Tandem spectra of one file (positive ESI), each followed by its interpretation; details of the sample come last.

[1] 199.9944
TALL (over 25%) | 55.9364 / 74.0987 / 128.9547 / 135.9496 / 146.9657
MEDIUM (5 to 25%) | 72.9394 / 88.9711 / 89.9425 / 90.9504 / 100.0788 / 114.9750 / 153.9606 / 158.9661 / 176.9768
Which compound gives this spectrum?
Reads as inorganic or metal-containing ion. (p = 0.80). RT 262 s.

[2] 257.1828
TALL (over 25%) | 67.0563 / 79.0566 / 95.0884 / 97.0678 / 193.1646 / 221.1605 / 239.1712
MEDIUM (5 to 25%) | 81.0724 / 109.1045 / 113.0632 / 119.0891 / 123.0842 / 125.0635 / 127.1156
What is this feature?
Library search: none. No confident formula. Precursor loses H2O to 239.1712, 2 H2O to 221.1605. RT 313 s.

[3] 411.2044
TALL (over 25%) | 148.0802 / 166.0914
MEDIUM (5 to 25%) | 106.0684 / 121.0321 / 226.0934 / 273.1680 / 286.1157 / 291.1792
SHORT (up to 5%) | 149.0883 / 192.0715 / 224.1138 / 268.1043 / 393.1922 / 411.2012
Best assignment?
Ion formula probably C16H38NaO6P2+. Another ion of the same compound would help confirm this. (p = 0.69). RT 333 s.

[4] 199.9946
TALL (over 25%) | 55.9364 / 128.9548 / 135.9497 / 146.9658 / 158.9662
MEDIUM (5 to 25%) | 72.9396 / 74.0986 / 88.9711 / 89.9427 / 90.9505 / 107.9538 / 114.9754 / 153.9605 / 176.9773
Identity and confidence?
Reads as inorganic or metal-containing ion. (p = 0.80). RT 259 s.

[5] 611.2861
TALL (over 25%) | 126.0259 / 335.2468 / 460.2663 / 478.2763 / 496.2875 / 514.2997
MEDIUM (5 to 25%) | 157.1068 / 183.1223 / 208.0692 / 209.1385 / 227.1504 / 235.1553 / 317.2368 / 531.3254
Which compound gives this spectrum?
Ion C33H40N4NaO6+, likely [M+Na]+ of C33H40N4O6; structure open. Another ion of the same compound would help confirm this. (p = 0.72). RT 299 s.

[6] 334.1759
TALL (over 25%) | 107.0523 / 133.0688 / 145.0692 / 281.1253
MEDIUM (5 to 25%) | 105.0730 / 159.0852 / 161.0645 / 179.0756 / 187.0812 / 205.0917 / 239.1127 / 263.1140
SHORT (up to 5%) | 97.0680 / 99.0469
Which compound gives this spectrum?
Ion formula probably C17H24N3O4+. This spectrum alone may not be enough to confirm it. Much of the strong signal is not assigned to this ion. RT 272 s.

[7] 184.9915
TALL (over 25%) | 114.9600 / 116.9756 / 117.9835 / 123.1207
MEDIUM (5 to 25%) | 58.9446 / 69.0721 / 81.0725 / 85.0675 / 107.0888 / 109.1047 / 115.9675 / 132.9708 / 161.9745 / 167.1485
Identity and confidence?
Reads as inorganic or metal-containing ion. A better scan would help confirm this. (p = 0.68). RT 350 s.

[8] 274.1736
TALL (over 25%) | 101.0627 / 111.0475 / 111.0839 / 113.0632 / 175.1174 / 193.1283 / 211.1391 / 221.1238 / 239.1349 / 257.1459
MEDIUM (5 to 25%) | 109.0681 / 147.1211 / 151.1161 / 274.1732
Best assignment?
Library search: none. No confident formula. Precursor loses NH3 to 257.1459, H2O + NH3 to 239.1349. RT 276 s.

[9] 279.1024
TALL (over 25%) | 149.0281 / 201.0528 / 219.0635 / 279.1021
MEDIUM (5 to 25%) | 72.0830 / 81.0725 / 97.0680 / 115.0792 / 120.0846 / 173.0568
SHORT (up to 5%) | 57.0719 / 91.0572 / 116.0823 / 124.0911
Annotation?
Ion formula probably C10H19N2O5S+. This spectrum alone may not be enough to confirm it. (p = 0.56). RT 260 s.
Chance of each structure for C10H18N2O5S [M+H]+: 31% gamma-Glutamylmethionine, CSCCC(NC(=O)CCC(N)C(=O)O)C(=O)O; 69% something else

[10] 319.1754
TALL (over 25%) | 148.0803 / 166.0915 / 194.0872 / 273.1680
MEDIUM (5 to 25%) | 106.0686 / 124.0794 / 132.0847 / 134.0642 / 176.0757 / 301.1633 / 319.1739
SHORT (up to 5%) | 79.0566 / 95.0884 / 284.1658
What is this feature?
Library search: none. No confident formula. Precursor loses H2O to 301.1633, CH2O2 to 273.1680. RT 298 s.

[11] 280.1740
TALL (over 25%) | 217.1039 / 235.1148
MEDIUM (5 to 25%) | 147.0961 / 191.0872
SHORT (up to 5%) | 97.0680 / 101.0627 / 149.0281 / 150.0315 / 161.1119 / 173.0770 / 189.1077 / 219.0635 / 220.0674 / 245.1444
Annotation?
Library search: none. Formula candidates: C16H26NOS+, score 0.13. Precursor loses C2H7N to 235.1148. RT 260 s.

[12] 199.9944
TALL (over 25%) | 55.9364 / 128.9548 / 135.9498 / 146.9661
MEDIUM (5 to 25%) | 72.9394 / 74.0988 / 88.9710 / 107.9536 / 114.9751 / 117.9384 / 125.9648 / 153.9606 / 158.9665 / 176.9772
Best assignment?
Reads as inorganic or metal-containing ion. (p = 0.80). RT 275 s.

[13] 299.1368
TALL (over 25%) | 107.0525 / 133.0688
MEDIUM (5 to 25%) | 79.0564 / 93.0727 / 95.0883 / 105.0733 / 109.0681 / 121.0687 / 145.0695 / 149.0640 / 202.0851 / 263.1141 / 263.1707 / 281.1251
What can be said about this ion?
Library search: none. No confident formula. Precursor loses H2O to 281.1251, 2 H2O to 263.1141. RT 329 s.

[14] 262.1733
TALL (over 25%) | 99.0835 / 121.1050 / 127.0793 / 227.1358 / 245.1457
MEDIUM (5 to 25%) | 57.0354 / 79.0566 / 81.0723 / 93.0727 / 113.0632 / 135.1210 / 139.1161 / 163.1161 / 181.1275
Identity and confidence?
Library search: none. No confident formula. Precursor loses NH3 to 245.1457, H2O + NH3 to 227.1358. RT 280 s.

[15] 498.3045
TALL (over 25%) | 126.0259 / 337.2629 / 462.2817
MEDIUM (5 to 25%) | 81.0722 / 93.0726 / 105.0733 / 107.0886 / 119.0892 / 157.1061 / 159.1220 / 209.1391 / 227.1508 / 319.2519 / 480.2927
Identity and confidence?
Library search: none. No confident formula. Precursor loses H2O to 480.2927, 2 H2O to 462.2817. RT 308 s.

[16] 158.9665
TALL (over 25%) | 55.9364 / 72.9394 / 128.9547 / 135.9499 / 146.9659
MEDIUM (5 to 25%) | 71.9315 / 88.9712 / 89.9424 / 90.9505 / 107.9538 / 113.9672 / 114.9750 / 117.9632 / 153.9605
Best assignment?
Reads as inorganic or metal-containing ion. (p = 0.80). RT 265 s.

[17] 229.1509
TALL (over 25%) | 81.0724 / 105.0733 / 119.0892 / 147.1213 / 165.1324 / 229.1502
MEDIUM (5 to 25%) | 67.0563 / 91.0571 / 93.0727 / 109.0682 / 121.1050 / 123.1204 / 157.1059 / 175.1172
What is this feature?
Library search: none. No confident formula. RT 323 s.

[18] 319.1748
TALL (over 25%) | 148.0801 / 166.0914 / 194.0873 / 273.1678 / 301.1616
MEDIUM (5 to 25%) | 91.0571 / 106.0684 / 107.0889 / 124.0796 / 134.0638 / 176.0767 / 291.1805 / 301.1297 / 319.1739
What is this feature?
Ion formula probably C15H27O7+. Another ion of the same compound would help confirm this. Much of the strong signal is not assigned to this ion. RT 276 s.

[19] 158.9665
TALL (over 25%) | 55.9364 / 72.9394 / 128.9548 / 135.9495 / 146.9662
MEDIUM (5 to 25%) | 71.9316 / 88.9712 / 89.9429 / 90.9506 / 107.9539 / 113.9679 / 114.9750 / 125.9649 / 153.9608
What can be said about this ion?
Reads as inorganic or metal-containing ion. (p = 0.80). RT 258 s.

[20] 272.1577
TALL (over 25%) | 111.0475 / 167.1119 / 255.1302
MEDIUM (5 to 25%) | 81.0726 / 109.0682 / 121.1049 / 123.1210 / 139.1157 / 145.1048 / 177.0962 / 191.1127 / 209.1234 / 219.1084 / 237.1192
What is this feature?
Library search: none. No confident formula. Precursor loses NH3 to 255.1302, H2O + NH3 to 237.1192. RT 265 s.

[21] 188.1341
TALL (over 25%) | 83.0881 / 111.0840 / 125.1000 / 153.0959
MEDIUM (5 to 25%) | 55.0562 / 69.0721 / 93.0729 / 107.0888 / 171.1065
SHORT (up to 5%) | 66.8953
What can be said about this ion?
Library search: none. No confident formula. Precursor loses NH3 to 171.1065, H2O + NH3 to 153.0959. RT 263 s.

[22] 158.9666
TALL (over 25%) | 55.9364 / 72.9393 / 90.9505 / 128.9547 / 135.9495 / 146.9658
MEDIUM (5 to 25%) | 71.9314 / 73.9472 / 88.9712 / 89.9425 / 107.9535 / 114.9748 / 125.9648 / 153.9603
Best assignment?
Reads as inorganic or metal-containing ion. (p = 0.80). RT 255 s.

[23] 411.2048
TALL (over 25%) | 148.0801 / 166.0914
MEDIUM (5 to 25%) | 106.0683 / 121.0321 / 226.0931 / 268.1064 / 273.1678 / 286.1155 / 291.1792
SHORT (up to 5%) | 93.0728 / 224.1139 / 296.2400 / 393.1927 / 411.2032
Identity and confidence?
Ion formula probably C16H38NaO6P2+. Another ion of the same compound would help confirm this. (p = 0.68). RT 325 s.

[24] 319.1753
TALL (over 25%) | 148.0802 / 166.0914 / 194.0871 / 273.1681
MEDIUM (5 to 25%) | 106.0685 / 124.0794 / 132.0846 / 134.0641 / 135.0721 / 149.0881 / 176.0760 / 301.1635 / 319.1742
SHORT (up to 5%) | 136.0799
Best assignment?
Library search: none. No confident formula. Precursor loses H2O to 301.1635, CH2O2 to 273.1681. RT 295 s.

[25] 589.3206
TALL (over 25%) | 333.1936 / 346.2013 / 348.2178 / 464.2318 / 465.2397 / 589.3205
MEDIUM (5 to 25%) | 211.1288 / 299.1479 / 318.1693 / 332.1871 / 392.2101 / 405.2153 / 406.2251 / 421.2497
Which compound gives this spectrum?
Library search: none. No confident formula. RT 333 s.

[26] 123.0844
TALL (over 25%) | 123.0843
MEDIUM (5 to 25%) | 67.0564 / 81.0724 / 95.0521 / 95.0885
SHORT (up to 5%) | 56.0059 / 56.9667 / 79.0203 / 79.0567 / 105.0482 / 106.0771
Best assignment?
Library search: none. No confident formula. Precursor loses CO to 95.0885, C2H4 to 95.0521. RT 278 s.

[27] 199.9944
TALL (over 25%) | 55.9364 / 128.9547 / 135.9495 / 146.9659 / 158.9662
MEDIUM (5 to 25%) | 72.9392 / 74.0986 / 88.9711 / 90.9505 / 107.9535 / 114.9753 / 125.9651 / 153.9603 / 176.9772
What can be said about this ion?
Reads as inorganic or metal-containing ion. (p = 0.80). RT 255 s.

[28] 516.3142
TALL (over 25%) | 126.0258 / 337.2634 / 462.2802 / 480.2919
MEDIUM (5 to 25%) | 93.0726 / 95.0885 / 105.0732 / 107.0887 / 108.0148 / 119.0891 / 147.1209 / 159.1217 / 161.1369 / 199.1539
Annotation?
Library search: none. No confident formula. Precursor loses 2 H2O to 480.2919, 3 H2O to 462.2802. RT 305 s.

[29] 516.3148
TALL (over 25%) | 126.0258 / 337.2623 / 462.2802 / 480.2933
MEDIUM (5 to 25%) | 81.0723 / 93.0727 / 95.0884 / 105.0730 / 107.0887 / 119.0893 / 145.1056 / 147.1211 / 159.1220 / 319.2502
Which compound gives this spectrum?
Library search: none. No confident formula. Precursor loses 2 H2O to 480.2933, 3 H2O to 462.2802. RT 301 s.

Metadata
Source: Mus musculus
Mass spectrometer: Q Exactive
Data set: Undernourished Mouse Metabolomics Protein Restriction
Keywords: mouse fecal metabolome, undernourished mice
